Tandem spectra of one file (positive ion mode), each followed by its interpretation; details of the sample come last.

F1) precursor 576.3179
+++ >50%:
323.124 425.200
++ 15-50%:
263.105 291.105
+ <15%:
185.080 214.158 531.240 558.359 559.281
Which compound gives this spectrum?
Tentative composition C31H46NO9+. Eluted at 6.4 min.
Fragment ions: 185.080: C9H13O4+ | 263.105: C18H15O2+

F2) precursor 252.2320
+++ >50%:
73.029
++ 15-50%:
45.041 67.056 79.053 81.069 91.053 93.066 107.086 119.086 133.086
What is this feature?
Composition C16H30NO+; not identified further. This scan alone may not settle the call. Some main peaks are unassigned, so the spectrum may be mixed. Eluted at 6.4 min.

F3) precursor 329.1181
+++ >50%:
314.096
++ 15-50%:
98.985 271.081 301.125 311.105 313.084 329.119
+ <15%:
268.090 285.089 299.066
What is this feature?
Tentative composition C22H17O3+. Eluted at 6.4 min.
Fragment ions: 301.125: C21H17O2+ (CO lost) | 311.105: C22H15O2+ (H2O lost) | 329.119: precursor

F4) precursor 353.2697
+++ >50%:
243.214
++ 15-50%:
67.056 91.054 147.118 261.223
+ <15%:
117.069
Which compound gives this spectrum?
Tentative composition C21H37O4+. Eluted at 6.4 min.

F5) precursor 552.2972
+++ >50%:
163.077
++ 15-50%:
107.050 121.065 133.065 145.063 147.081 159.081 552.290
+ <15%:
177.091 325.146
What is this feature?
Tentative composition C32H42NO7+. Eluted at 6.4 min.
Fragment ions: 107.050: C7H7O+ | 121.065: C8H9O+ | 133.065: C9H9O+ | 147.081: C10H11O+ | 159.081: C11H11O+ | 163.077: C10H11O2+ | 177.091: C11H13O2+ | 325.146: C20H21O4+

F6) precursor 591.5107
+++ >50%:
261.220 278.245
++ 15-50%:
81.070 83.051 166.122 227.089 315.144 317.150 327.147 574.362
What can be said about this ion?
Tentative composition C36H67N2O4+. This scan alone may not settle the call. Eluted at 6.4 min.

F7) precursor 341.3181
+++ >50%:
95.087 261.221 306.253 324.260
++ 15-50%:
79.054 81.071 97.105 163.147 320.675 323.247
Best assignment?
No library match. No formula scored well. Small ions: 95.087 C7H11+, 81.071 C6H9+. Eluted at 6.4 min.

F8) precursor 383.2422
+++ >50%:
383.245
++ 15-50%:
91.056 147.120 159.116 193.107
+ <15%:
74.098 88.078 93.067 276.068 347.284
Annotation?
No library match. No formula scored well. Small ions: 74.098 C4H12N+. Eluted at 6.5 min.

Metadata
Source given for the study: unidentified soil organisms
Acquired on: TripleTOF 5600
Material: soil
Method: positive mode, TripleTOF 5600
Study: Nitrogen deposition soil samples
Keywords: untargeted soil metabolomics
MassIVE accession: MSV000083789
